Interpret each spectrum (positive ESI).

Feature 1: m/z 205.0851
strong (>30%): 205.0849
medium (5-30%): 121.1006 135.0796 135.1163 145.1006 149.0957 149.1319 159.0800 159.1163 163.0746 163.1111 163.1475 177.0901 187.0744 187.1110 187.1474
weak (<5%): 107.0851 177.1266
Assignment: Tentative composition C12H13O3+. Confidence 0.88. It comes off at 585 s.
Assigned peaks: m/z 107.0851 C8H11+; m/z 121.1006 C9H13+; m/z 135.0796 C9H11O+; m/z 149.0957 C10H13O+; m/z 159.0800 C11H11O+; m/z 163.0746 C10H11O2+; m/z 177.0901 C11H13O2+; m/z 187.0744 C12H11O2+; m/z 205.0849 C12H13O3+ precursor

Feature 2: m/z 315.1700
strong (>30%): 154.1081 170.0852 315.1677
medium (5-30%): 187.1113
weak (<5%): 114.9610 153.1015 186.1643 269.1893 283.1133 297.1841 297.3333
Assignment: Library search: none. No confident formula. Fragments with one fitting formula: 154.1081 C6H12N5+, 153.1015 C8H13N2O+. It comes off at 564 s.

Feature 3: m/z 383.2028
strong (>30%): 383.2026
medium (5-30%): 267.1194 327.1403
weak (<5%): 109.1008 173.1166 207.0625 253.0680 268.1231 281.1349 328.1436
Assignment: Likely Tributyl citrate, CCCCOC(=O)CC(O)(CC(=O)OCCCC)C(=O)OCCCC (C18H32O7, [M+Na]+). Likely class: Carboxylic acids and derivatives. Confidence 0.86. It comes off at 583 s.
Ranked candidates for C18H32O7 [M+Na]+: Tributyl citrate, CCCCOC(=O)CC(O)(CC(=O)OCCCC)C(=O)OCCCC 86%; tris(2-methylpropyl) 2-hydroxypropane-1,2,3-tricarboxylate, CC(C)COC(=O)CC(O)(CC(=O)OCC(C)C)C(=O)OCC(C)C 6%; not listed 8%
Assigned peaks: m/z 109.1008 C8H13+; m/z 173.1166 C9H17O3+; m/z 267.1194 C12H20NaO5+; m/z 281.1349 C13H22NaO5+; m/z 327.1403 C14H24NaO7+; m/z 383.2026 C18H32NaO7+ precursor

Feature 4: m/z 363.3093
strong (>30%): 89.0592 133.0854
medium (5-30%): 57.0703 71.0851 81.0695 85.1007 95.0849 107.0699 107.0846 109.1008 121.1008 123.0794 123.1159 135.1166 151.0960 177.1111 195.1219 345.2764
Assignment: [M+H]+ of C20H42O5; a weak lead is 3,6,9,12-Tetraoxatetracosan-1-ol, CCCCCCCCCCCCOCCOCCOCCOCCO or something close to it. Confidence 0.56. It comes off at 611 s.
Ranked candidates for C20H42O5 [M+H]+: 3,6,9,12-Tetraoxatetracosan-1-ol, CCCCCCCCCCCCOCCOCCOCCOCCO 23%; 2-[2-[2-[2-(3-methylundecoxy)ethoxy]ethoxy]ethoxy]ethanol, CCCCCCCCC(C)CCOCCOCCOCCOCCO 3%; not listed 74%
Assigned peaks: m/z 57.0703 C4H9+; m/z 71.0851 C5H11+; m/z 81.0695 C6H9+; m/z 85.1007 C6H13+; m/z 95.0849 C7H11+; m/z 107.0699 C4H11O3+; m/z 107.0846 C8H11+; m/z 109.1008 C8H13+; m/z 121.1008 C9H13+; m/z 123.0794 C8H11O+; m/z 123.1159 C9H15+; m/z 135.1166 C10H15+; m/z 151.0960 C6H15O4+; m/z 195.1219 C8H19O5+

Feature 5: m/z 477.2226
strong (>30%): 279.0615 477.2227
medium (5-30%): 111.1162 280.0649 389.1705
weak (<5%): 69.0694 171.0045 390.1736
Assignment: [M+Na]+ of C27H34O6; a weak lead is CC(C)C(=O)OCC(C)(C)C(OC(=O)c1ccccc1C(=O)OCc1ccccc1)C(C)C or something close to it. Likely class: Benzene and substituted derivatives. Confidence 0.56. It comes off at 624 s.
Ranked candidates for C27H34O6 [M+Na]+: CC(C)C(=O)OCC(C)(C)C(OC(=O)c1ccccc1C(=O)OCc1ccccc1)C(C)C 56%; CCCC(=O)OCC(C)(C)C(OC(=O)c1ccccc1C(=O)OCc1ccccc1)C(C)C 8%; CC(C)C(=O)OC(C(C)C)C(C)(C)COC(=O)c1ccccc1C(=O)OCc1ccccc1 (in silico) 3%; not listed 33%
Assigned peaks: m/z 111.1162 C8H15+; m/z 279.0615 C15H12NaO4+; m/z 389.1705 C23H26NaO4+; m/z 477.2227 C27H34NaO6+ precursor

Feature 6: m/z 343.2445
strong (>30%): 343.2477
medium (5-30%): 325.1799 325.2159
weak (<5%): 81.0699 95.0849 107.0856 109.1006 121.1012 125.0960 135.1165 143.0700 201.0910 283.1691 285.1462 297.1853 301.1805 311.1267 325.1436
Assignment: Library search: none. No confident formula. Fragments with one fitting formula: 143.0700 C7H11O3+, 135.1165 C10H15+, 109.1006 C8H13+, 95.0849 C7H11+, 81.0699 C6H9+. It comes off at 544 s.

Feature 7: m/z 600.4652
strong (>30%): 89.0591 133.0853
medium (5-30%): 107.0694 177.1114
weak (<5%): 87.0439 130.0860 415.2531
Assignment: Likely Polidocanol, CCCCCCCCCCCCOCCOCCOCCOCCOCCOCCOCCOCCOCCO or a close isomer (C30H62O10, [M+NH4]+). Likely class: Organooxygen compounds. Confidence 0.85. It comes off at 601 s.
Ranked candidates for C30H62O10 [M+NH4]+: Polidocanol, CCCCCCCCCCCCOCCOCCOCCOCCOCCOCCOCCOCCOCCO 85%; not listed 15%
Assigned peaks: m/z 89.0591 C4H9O2+; m/z 107.0694 C4H11O3+; m/z 133.0853 C6H13O3+; m/z 177.1114 C8H17O4+

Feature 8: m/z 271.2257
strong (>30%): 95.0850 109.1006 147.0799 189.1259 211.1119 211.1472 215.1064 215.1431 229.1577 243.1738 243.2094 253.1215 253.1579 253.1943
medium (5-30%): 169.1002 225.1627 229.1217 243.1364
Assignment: Tentative composition C16H31O3+. This scan alone may not settle the call. It comes off at 565 s.

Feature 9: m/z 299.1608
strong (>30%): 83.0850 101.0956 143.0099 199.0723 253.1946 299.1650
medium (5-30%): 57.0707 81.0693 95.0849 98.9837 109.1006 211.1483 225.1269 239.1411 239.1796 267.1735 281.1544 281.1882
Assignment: Likely Bis(2-butoxyethyl) hydrogen phosphate, CCCCOCCOP(=O)(O)OCCOCCCC or a close isomer (C12H27O6P, [M+H]+). Likely class: Organic phosphoric acids and derivatives. Confidence 0.79. It comes off at 575 s.
Ranked candidates for C12H27O6P [M+H]+: Bis(2-butoxyethyl) hydrogen phosphate, CCCCOCCOP(=O)(O)OCCOCCCC 29%; not listed 71%
Assigned peaks: m/z 81.0693 C6H9+; m/z 83.0850 C6H11+; m/z 95.0849 C7H11+; m/z 98.9837 H4O4P+; m/z 101.0956 C6H13O+; m/z 109.1006 C8H13+; m/z 143.0099 C2H8O5P+; m/z 199.0723 C6H16O5P+

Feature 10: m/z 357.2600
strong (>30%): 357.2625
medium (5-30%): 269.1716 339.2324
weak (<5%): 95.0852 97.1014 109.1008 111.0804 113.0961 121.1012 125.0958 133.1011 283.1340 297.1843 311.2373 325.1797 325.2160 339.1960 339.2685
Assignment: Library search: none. No confident formula. Fragments with one fitting formula: 125.0958 C8H13O+, 109.1008 C8H13+, 95.0852 C7H11+. It comes off at 580 s.

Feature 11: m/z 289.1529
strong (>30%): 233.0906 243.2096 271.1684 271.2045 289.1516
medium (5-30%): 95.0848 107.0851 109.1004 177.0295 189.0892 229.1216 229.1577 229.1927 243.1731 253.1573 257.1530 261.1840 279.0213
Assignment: Likely Tributyl phosphate, CCCCOP(=O)(OCCCC)OCCCC or a close isomer (C12H27O4P, [M+Na]+). It comes off at 554 s.

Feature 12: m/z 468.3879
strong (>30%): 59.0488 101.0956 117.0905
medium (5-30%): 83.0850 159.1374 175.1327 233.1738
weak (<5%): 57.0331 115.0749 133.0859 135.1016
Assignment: Ion C24H54NO7+, likely [M+NH4]+ of C24H50O7; structure open. Likely class: Organooxygen compounds. Confidence 0.89. It comes off at 613 s.
Assigned peaks: m/z 59.0488 C3H7O+; m/z 83.0850 C6H11+; m/z 101.0956 C6H13O+; m/z 117.0905 C6H13O2+; m/z 135.1016 C6H15O3+; m/z 159.1374 C9H19O2+; m/z 175.1327 C9H19O3+; m/z 233.1738 C12H25O4+

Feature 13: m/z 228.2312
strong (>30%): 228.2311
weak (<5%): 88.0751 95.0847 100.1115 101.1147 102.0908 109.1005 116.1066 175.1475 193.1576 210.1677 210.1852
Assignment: Ion C14H30NO+, likely [M+H]+ of C14H29NO; structure open. It comes off at 591 s.

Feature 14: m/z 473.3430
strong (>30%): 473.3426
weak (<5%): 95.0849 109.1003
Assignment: [M+Na]+ of C24H50O7; a weak lead is Hexaethylene glycol monododecyl ether, CCCCCCCCCCCCOCCOCCOCCOCCOCCOCCO or something close to it. Likely class: Organooxygen compounds. This ion alone may not settle the call. Confidence 0.52. It comes off at 604 s.
Assigned peaks: m/z 95.0849 C7H11+; m/z 109.1003 C8H13+; m/z 473.3426 C24H50NaO7+ precursor

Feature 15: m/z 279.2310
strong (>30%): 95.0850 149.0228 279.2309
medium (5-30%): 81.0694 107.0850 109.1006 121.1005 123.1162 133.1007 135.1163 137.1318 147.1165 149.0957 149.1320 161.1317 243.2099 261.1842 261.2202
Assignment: Composition C18H31O2+; not identified further. Confidence 1.00. It comes off at 581 s.
Assigned peaks: m/z 81.0694 C6H9+; m/z 95.0850 C7H11+; m/z 107.0850 C8H11+; m/z 109.1006 C8H13+; m/z 121.1005 C9H13+; m/z 123.1162 C9H15+; m/z 133.1007 C10H13+; m/z 135.1163 C10H15+; m/z 137.1318 C10H17+; m/z 147.1165 C11H15+; m/z 149.0957 C10H13O+; m/z 149.1320 C11H17+; m/z 161.1317 C12H17+; m/z 243.2099 C18H27+; m/z 261.2202 C18H29O+; m/z 279.2309 C18H31O2+ precursor

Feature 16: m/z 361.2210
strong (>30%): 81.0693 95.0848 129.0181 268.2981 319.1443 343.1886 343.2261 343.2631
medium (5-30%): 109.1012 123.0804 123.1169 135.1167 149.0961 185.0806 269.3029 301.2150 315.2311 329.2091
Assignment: Composition C18H33O7+; not identified further. This scan alone may not settle the call. It comes off at 583 s.

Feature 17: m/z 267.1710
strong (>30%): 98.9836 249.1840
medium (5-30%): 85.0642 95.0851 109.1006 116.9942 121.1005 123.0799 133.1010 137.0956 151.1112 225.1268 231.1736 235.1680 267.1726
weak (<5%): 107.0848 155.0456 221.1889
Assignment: [M+H]+ of C12H27O4P; best candidate, uncertain: Tributyl phosphate, CCCCOP(=O)(OCCCC)OCCCC. This scan alone may not settle the call. Confidence 0.53. It comes off at 553 s.
Ranked candidates for C12H27O4P [M+H]+: Tributyl phosphate, CCCCOP(=O)(OCCCC)OCCCC 53%; Triisobutyl phosphate, CC(C)COP(=O)(OCC(C)C)OCC(C)C 4%; not listed 43%
Assigned peaks: m/z 85.0642 C5H9O+; m/z 95.0851 C7H11+; m/z 98.9836 H4O4P+; m/z 107.0848 C8H11+; m/z 109.1006 C8H13+; m/z 121.1005 C9H13+; m/z 123.0799 C8H11O+; m/z 133.1010 C10H13+; m/z 137.0956 C9H13O+; m/z 151.1112 C10H15O+; m/z 155.0456 C4H12O4P+; m/z 267.1726 C12H28O4P+ precursor

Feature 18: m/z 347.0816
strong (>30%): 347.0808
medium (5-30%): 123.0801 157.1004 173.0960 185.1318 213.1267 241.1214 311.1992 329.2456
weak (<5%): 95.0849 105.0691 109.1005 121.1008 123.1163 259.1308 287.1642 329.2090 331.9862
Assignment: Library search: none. No confident formula. Fragments with one fitting formula: 123.1163 C9H15+, 123.0801 C8H11O+, 121.1008 C9H13+, 109.1005 C8H13+, 105.0691 C8H9+, 95.0849 C7H11+. It comes off at 608 s.

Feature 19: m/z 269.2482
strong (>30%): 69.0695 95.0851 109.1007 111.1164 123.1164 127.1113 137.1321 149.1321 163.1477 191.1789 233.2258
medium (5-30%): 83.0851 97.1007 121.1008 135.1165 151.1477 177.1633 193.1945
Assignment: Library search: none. No confident formula. Losses from the precursor: 2 H2O to 233.2258. Fragments with one fitting formula: 151.1477 C11H19+, 137.1321 C10H17+, 127.1113 C8H15O+, 123.1164 C9H15+, 111.1164 C8H15+, 109.1007 C8H13+, 97.1007 C7H13+, 95.0851 C7H11+, 83.0851 C6H11+, 69.0695 C5H9+. It comes off at 579 s.

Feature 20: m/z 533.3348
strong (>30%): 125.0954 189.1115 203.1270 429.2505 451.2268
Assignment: Tentative composition C24H55O8P2+. This scan alone may not settle the call. Confidence 0.81. It comes off at 557 s.
Assigned peaks: m/z 125.0954 C8H13O+; m/z 189.1115 C9H17O4+; m/z 203.1270 C10H19O4+; m/z 429.2505 C19H43O6P2+

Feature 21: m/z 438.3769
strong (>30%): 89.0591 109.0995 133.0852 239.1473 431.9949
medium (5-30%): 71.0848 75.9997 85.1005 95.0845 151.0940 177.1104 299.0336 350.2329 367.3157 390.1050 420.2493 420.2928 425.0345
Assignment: [M+NH4]+ of C23H48O6; a weak lead is 2-[2-[2-[2-(2-tridecoxyethoxy)ethoxy]ethoxy]ethoxy]ethanol, CCCCCCCCCCCCCOCCOCCOCCOCCOCCO or something close to it. Confidence 0.50. It comes off at 624 s.
Ranked candidates for C23H48O6 [M+NH4]+: 2-[2-[2-[2-(2-tridecoxyethoxy)ethoxy]ethoxy]ethoxy]ethanol, CCCCCCCCCCCCCOCCOCCOCCOCCOCCO 35%; CCCCCCCCC(CCCC)OCCOCCOCCOCCOCCO 6%; not listed 59%
Assigned peaks: m/z 71.0848 C5H11+; m/z 85.1005 C6H13+; m/z 95.0845 C7H11+; m/z 239.1473 C10H23O6+

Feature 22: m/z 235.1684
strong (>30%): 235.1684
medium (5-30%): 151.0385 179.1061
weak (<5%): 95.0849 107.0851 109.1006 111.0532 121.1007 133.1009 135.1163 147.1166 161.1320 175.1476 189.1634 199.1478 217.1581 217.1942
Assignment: Ion C15H23O2+, likely [M+H]+ of C15H22O2; structure open. Confidence 0.74. It comes off at 562 s.
Ranked candidates for C15H22O2 [M+H]+: Valerenic acid, CC(=CC1CCC(C)C2CCC(C)=C12)C(=O)O 48%; CC1CCC2C(C(=O)O)=CC3CC(C)(C)CC132 4%; not listed 48%
Assigned peaks: m/z 95.0849 C7H11+; m/z 107.0851 C8H11+; m/z 109.1006 C8H13+; m/z 121.1007 C9H13+; m/z 133.1009 C10H13+; m/z 135.1163 C10H15+; m/z 147.1166 C11H15+; m/z 161.1320 C12H17+; m/z 175.1476 C13H19+; m/z 179.1061 C11H15O2+; m/z 189.1634 C14H21+; m/z 199.1478 C15H19+; m/z 217.1581 C15H21O+; m/z 235.1684 C15H23O2+ precursor

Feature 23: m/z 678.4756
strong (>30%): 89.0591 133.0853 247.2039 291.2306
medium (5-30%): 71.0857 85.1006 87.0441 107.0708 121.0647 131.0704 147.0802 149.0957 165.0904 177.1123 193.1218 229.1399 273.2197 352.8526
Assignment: [M+NH4]+ of C35H64O11; a weak lead is CCCCCCCCCc1ccc(OCCOCCOCCOCCOCCOCCOCCOCCOCCOCCO)cc1 or something close to it. Confidence 0.52. It comes off at 592 s.
Ranked candidates for C35H64O11 [M+NH4]+: CCCCCCCCCc1ccc(OCCOCCOCCOCCOCCOCCOCCOCCOCCOCCO)cc1 17%; CCCCCCC(C)(C)c1ccc(OCCOCCOCCOCCOCCOCCOCCOCCOCCOCCO)cc1 14%; CC(C)CC(C)CC(C)c1ccc(OCCOCCOCCOCCOCCOCCOCCOCCOCCOCCO)cc1 6%; not listed 63%
Assigned peaks: m/z 71.0857 C5H11+; m/z 85.1006 C6H13+; m/z 87.0441 C4H7O2+; m/z 89.0591 C4H9O2+; m/z 121.0647 C8H9O+; m/z 131.0704 C6H11O3+; m/z 133.0853 C6H13O3+; m/z 147.0802 C10H11O+; m/z 149.0957 C10H13O+; m/z 165.0904 C10H13O2+; m/z 177.1123 C8H17O4+; m/z 193.1218 C12H17O2+; m/z 247.2039 C17H27O+; m/z 273.2197 C19H29O+; m/z 291.2306 C19H31O2+

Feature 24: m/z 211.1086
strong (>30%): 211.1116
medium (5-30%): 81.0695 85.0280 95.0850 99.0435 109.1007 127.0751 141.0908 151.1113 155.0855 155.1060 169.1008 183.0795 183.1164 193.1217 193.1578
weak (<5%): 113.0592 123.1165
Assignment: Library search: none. No confident formula. Fragments with one fitting formula: 169.1008 C13H13+, 155.1060 C9H15O2+, 127.0751 C7H11O2+, 123.1165 C9H15+, 113.0592 C6H9O2+, 109.1007 C8H13+, 99.0435 C5H7O2+, 95.0850 C7H11+, 85.0280 C4H5O2+, 81.0695 C6H9+. It comes off at 554 s.

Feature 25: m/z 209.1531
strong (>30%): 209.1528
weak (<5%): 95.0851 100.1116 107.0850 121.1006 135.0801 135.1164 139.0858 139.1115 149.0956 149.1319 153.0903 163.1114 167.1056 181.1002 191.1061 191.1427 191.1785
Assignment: Ion C13H21O2+, likely [M+H]+ of C13H20O2; structure open. Confidence 0.71. It comes off at 561 s.
Assigned peaks: m/z 95.0851 C7H11+; m/z 107.0850 C8H11+; m/z 121.1006 C9H13+; m/z 135.0801 C9H11O+; m/z 135.1164 C10H15+; m/z 139.1115 C9H15O+; m/z 149.0956 C10H13O+; m/z 149.1319 C11H17+; m/z 153.0903 C9H13O2+; m/z 163.1114 C11H15O+; m/z 167.1056 C10H15O2+; m/z 191.1427 C13H19O+; m/z 209.1528 C13H21O2+ precursor

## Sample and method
Source given for the study: environmental samples
MS platform: LTQ Orbitrap Elite
Study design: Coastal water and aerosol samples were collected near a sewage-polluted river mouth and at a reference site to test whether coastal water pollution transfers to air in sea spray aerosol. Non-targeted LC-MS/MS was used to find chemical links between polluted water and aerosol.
Material: sea spray aerosol on filter
Dataset: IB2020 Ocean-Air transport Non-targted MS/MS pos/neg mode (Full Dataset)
